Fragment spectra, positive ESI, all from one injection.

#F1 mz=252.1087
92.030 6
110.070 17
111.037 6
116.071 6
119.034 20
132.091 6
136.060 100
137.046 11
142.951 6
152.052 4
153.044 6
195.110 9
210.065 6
[M+H]+ of C10H13N5O3; best candidate, uncertain: Deoxyadenosine, Nc1ncnc2c1ncn2C1CC(O)C(CO)O1. Confidence 0.57. Observed at 0.3 min.
Possible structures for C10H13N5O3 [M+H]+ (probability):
Deoxyadenosine, Nc1ncnc2c1ncn2C1CC(O)C(CO)O1, p=0.57
5'-deoxyadenosine, CC1OC(n2cnc3c(N)ncnc32)C(O)C1O, p=0.04
cordycepin, Nc1ncnc2c1ncn2C1OC(CO)CC1O, p=0.04
not listed, p=0.35
Fragment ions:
110.070 = C5H8N3+ loss of C5H6N2O3
116.071 = C5H10NO2+ loss of C5H4N4O
119.034 = C5H3N4+ loss of C5H11NO3
136.060 = C5H6N5+ loss of C5H8O3
137.046 = C5H5N4O+ loss of C5H9NO2

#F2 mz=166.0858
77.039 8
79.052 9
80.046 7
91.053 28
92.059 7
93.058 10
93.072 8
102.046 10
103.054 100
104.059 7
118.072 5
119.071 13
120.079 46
Neutral losses: C2H5NO2 to 91.053. Low-mass fragments fit 103.054 C8H7+, 77.039 C6H5+. Observed at 0.7 min.

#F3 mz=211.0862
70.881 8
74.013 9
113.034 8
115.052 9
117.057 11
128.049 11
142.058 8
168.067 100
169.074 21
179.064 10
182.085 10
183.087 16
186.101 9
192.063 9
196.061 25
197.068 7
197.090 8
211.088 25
Likely formula C13H10N2O ([M+H]+, ion C13H11N2O+). This scan alone may not settle the call. Confidence 0.92. Observed at 1.9 min.
Possible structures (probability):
Pyocyanin, C[n+]1c2ccccc2nc2c([O-])cccc21 as [M+H]+, p=0.23
C[n+]1c2ccccc2nc2cc(O)ccc21 as [M]+, p=0.11
2-Methoxyphenazine, COc1ccc2nc3ccccc3nc2c1 as [M+H]+, p=0.04
not listed, p=0.62
Fragment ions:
115.052 = C9H7+ loss of C4H4N2O
128.049 = C9H6N+ loss of C4H5NO
211.088 = C13H11N2O+ precursor

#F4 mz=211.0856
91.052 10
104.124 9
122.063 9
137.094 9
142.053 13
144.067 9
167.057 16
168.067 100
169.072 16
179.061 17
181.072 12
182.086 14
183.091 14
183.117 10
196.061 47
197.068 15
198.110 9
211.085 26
Likely formula C13H10N2O ([M+H]+, ion C13H11N2O+). Confidence 0.84. Observed at 2.4 min.
Possible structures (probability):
1-Methoxyphenazine, COc1cccc2nc3ccccc3nc12 as [M+H]+, p=0.14
C[n+]1c2ccccc2nc2cc(O)ccc21 as [M]+, p=0.07
Pyocyanin, C[n+]1c2ccccc2nc2c([O-])cccc21 as [M+H]+, p=0.07
not listed, p=0.72
Fragment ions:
179.061 = C12H7N2+ loss of CH4O
183.091 = C12H11N2+ loss of CO
211.085 = C13H11N2O+ precursor

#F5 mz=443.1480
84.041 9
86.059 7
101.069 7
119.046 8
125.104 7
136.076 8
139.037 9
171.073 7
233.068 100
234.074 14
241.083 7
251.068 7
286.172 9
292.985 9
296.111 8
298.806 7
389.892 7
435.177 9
Best ion formula, uncertain: C26H20N4NaO2+. This ion alone may not settle the call. Confidence 0.71. Observed at 2.6 min.
Fragment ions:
84.041 = C2H7NNaO+
86.059 = C4H8NO+
101.069 = C4H9N2O+
119.046 = C6H8NaO+
136.076 = C8H10NO+
233.068 = C13H10N2NaO+

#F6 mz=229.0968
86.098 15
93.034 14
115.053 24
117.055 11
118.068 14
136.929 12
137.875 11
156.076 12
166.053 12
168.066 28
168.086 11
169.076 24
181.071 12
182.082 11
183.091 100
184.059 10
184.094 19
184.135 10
Likely formula C13H12N2O2 ([M+H]+, ion C13H13N2O2+). Confidence 0.85. Observed at 3.1 min.
Fragment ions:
93.034 = C6H5O+ loss of C7H8N2O
115.053 = C9H7+ loss of C4H6N2O2
169.076 = C11H9N2+ loss of C2H4O2
183.091 = C12H11N2+ loss of CH2O2

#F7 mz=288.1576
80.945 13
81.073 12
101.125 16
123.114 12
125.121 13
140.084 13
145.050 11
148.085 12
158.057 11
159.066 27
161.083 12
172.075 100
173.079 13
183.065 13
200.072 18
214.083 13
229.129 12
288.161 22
Composition C17H22NO3+; not identified further. This scan alone may not settle the call. Observed at 5.0 min.

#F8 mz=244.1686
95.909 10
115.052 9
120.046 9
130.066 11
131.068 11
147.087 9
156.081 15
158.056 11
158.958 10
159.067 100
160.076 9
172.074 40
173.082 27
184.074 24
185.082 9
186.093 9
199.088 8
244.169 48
Likely formula C16H21NO ([M+H]+, ion C16H22NO+). Class: Quinolines and derivatives. Confidence 0.88. Observed at 5.3 min.
Fragment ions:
156.081 = C11H10N+ loss of C5H12O
160.076 = C10H10NO+ loss of C6H12
172.074 = C11H10NO+ loss of C5H12

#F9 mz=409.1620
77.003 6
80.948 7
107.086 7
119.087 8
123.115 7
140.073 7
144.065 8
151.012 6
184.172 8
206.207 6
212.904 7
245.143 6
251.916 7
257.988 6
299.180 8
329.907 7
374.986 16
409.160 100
Best ion formula, uncertain: C22H26NaO6+. This scan alone may not settle the call. Observed at 5.7 min.

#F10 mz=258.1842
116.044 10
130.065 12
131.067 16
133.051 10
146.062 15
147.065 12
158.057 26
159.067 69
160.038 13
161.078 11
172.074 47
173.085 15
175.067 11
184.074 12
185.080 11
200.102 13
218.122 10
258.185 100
Likely formula C17H23NO ([M+H]+, ion C17H24NO+). Observed at 5.9 min.

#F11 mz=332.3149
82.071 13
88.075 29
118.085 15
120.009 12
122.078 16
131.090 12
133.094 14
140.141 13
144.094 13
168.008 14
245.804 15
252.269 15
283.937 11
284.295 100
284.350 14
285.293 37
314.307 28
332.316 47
Best ion formula, uncertain: C19H42NO3+. Observed at 6.7 min.

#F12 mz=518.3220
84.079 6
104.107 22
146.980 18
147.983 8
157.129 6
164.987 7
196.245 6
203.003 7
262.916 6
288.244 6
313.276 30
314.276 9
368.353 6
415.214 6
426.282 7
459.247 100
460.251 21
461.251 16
Likely the lipid LPC 16:0 (C24H50NO7P, [M+Na]+). Confidence 0.89. Observed at 6.7 min.
Fragment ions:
84.079 = C5H10N+
104.107 = C5H14NO+
146.980 = C2H5NaO4P+
368.353 = C23H46NO2+ loss of CH4NaO5P
459.247 = C21H41NaO7P+ loss of C3H9N

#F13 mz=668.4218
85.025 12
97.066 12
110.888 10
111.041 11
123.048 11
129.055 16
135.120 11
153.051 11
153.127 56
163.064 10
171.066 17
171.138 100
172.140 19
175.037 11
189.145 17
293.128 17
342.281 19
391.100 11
Likely formula C32H58O13 ([M+NH4]+, ion C32H62NO13+). Confidence 0.83. Observed at 6.9 min.
Possible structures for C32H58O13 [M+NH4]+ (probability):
Rha-Rha-C10-C10, CCCCCCCC(CC(=O)O)OC(=O)CC(CCCCCCC)OC1OC(C)C(O)C(O)C1OC1OC(C)C(O)C(O)C1O, p=0.30
CCCCCCCC(CC(=O)O)OC(=O)CC(CCCCCCC)OC1OC(C)C(O)C(OC2OC(C)C(O)C(O)C2O)C1O, p=0.14
CCCCCC(C)C(CC(=O)O)OC(=O)CC(OC1OC(C)C(O)C(O)C1OC1OC(C)C(O)C(O)C1O)C(C)CCCCC, p=0.04
not listed, p=0.52
Fragment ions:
129.055 = C6H9O3+
153.127 = C10H17O+
171.138 = C10H19O2+
175.037 = C10H7O3+
342.281 = C23H36NO+

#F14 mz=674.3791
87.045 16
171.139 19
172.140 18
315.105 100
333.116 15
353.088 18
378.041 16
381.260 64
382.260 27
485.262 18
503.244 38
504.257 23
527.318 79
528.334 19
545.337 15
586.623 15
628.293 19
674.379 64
Best ion formula, uncertain: C32H58NaO13+. The selected precursor is its M+1 isotope peak. Confidence 0.57. Observed at 6.9 min.

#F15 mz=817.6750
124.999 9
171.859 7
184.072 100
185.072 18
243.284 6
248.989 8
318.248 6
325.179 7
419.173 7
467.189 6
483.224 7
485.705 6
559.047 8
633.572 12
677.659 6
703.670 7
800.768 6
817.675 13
Best ion formula, uncertain: C46H94N2O7P+. This scan alone may not settle the call. Confidence 0.71. Observed at 7.1 min.

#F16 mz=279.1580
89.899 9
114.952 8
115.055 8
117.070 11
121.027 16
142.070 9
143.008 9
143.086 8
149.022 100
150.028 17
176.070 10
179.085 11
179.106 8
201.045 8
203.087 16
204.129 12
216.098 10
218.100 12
[M+H]+ of C16H22O4; a weak lead is Dibutyl phthalate, CCCCOC(=O)c1ccccc1C(=O)OCCCC or something close to it. Class: Benzene and substituted derivatives. Confidence 0.55. Observed at 7.3 min.
Possible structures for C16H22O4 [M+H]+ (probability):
Octyl hydrogen phthalate, CCCCCCCCOC(=O)c1ccccc1C(=O)O, p=0.30
Dibutyl phthalate, CCCCOC(=O)c1ccccc1C(=O)OCCCC, p=0.06
Diisobutyl phthalate, CC(C)COC(=O)c1ccccc1C(=O)OCC(C)C, p=0.05
not listed, p=0.59
Fragment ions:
115.055 = C9H7+ loss of C7H16O4
117.070 = C9H9+ loss of C7H14O4
121.027 = C7H5O2+ loss of C9H18O2
143.086 = C11H11+ loss of C5H12O4
149.022 = C8H5O3+ loss of C8H18O
179.085 = C14H11+ loss of C2H12O4
179.106 = C11H15O2+ loss of C5H8O2

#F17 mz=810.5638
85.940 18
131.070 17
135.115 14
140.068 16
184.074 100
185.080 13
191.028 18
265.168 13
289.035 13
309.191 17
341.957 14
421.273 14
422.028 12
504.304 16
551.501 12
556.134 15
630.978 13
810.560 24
Best ion formula, uncertain: C45H81NO9P+. Observed at 7.3 min.

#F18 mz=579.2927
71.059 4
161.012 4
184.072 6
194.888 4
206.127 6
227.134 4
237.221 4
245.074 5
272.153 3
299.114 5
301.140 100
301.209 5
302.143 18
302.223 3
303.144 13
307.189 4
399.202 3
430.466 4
Best ion formula, uncertain: C32H44NaO8+. This scan alone may not settle the call. Confidence 0.70. Observed at 7.3 min.
Fragment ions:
299.114 = C14H19O7+
301.140 = C16H22NaO4+
303.144 = C14H23O7+

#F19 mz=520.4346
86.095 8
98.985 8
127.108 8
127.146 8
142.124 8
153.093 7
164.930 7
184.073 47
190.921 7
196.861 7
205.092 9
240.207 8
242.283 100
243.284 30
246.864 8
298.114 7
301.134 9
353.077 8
Low-mass fragments fit 86.095 C5H12N+. Candidate ion formulas, none certain: C32H58NO4+ (36% of fragment height). Observed at 7.3 min.

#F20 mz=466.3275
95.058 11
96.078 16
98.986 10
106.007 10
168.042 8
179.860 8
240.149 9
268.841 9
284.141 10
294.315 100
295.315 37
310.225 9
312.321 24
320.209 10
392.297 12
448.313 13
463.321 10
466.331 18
Likely the lipid LPE O-18:1 (C23H48NO6P, [M+H]+). Observed at 7.6 min.

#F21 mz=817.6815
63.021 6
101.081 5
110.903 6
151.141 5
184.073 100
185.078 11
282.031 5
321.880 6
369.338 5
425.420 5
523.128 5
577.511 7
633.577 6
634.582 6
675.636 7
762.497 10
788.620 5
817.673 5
Tentatively the lipid PC O-38:2 (C46H90NO7P, [M+NH4]+). Confidence 0.58. Observed at 7.7 min.
Fragment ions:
63.021 = C5H3+
634.582 = C37H81NO4P+ loss of C9H13NO3
817.673 = C46H94N2O7P+ precursor

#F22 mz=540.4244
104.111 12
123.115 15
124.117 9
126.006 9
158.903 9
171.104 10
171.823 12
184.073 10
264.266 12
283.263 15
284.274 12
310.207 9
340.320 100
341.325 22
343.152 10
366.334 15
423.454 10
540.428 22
Best ion formula, uncertain: C31H58NO6+. Confidence 0.81. Observed at 7.8 min.
Fragment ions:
264.266 = C18H34N+
283.263 = C18H35O2+
340.320 = C21H42NO2+
366.334 = C23H44NO2+ loss of C8H14O4
540.428 = C31H58NO6+ precursor

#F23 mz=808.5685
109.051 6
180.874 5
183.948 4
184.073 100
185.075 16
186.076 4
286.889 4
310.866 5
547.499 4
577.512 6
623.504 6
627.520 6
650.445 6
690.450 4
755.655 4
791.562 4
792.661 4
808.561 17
Best ion formula, uncertain: C42H83NO11P+. Class: Glycerophospholipids. Confidence 0.65. Observed at 7.8 min.
Possible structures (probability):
CCCCCCCCCCCCCCCC(=O)OCC(COP(=O)([O-])OCC[N+](C)(C)C)OC(=O)CCCCCCCC1OOC(CCCCCCCC)O1 as [M+H]+, p=0.44
CCCCCCCCCCCCCCCC(=O)OCC(COP(=O)(O)OCC[N+](C)(C)C)OC(=O)CCCCCCCC1OOOC1CCCCCCCC as [M]+, p=0.05
not listed, p=0.51

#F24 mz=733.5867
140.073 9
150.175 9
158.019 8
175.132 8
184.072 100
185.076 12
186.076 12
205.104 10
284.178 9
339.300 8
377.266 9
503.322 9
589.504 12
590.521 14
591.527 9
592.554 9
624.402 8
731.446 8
Likely the lipid SM 35:0;O4 (C40H83N2O8P, [M+H-H2O]+). Confidence 0.75. Observed at 8.1 min.
Fragment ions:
175.132 = C9H19O3+
339.300 = C20H39N2O2+

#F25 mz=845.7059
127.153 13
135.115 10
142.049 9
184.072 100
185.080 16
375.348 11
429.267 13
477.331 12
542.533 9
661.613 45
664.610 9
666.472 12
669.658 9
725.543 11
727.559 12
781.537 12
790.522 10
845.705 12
Tentatively the lipid PC O-40:2 (C48H94NO7P, [M+NH4]+). This scan alone may not settle the call. Confidence 0.69. Observed at 8.1 min.
Fragment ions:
135.115 = C10H15+
142.049 = C6H8NO3+
185.080 = C9H13O4+
477.331 = C25H50O6P+
845.705 = C48H98N2O7P+ precursor

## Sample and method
Species named by the depositors: Homo sapiens
MS platform: maXis
Preparation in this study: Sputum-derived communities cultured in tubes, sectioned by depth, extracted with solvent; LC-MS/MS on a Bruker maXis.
Material: sputum culture section
Study: 3D WinCF Tubes
Tags: cystic fibrosis
